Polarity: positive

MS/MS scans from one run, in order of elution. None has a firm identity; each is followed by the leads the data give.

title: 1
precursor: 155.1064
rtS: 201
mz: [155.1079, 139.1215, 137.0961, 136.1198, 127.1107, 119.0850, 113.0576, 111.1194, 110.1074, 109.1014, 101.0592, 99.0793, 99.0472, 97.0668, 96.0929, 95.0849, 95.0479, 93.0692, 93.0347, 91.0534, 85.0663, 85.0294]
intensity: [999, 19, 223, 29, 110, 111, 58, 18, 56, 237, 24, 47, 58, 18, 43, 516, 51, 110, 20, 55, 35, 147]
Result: Likely formula C9H14O2 ([M+H]+, ion C9H15O2+). Likely class: Lactones. This scan alone may not settle the call. (p = 0.89).
Candidates for C9H14O2 [M+H]+, with the chance of each: 5-pent-1-enyloxolan-2-one, CCCC=CC1CCC(=O)O1: 0.14; 5-(3-methylbut-1-enyl)oxolan-2-one, CC(C)C=CC1CCC(=O)O1: 0.03; other: 0.83
Assigned peaks: 155.1079: C9H15O2+ (precursor); 137.0961: C9H13O+ (loss of H2O); 119.0850: C9H11+ (loss of 2 H2O); 109.1014: C8H13+ (loss of CH2O2); 101.0592: C5H9O2+ (loss of C4H6); 95.0849: C7H11+ (loss of C2H4O2); 93.0692: C7H9+ (loss of C2H6O2); 91.0534: C7H7+ (loss of C2H8O2); 85.0294: C4H5O2+ (loss of C5H10)

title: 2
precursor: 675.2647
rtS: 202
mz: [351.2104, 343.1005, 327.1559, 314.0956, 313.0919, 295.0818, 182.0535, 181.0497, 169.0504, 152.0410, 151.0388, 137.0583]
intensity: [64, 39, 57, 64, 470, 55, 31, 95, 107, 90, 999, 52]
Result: Tentatively COc1cc(CC(CO)C(CO)Cc2ccc(OC3OC(COC(=O)c4ccc(O)c(OC)c4)C(O)C(O)C3O)c(OC)c2)ccc1O or a related isomer (C34H42O14, [M+H]+). (p = 0.52).
Candidates for C34H42O14 [M+H]+, with the chance of each: COc1cc(CC(CO)C(CO)Cc2ccc(OC3OC(COC(=O)c4ccc(O)c(OC)c4)C(O)C(O)C3O)c(OC)c2)ccc1O: 0.41; other: 0.59
Assigned peaks: 351.2104: C27H27+; 313.0919: C14H17O8+; 295.0818: C14H15O7+; 181.0497: C9H9O4+; 169.0504: C8H9O4+; 151.0388: C8H7O3+

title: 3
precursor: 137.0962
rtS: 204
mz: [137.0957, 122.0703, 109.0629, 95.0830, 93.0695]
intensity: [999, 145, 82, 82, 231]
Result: Ion formula C9H13O+; adduct and structure open.
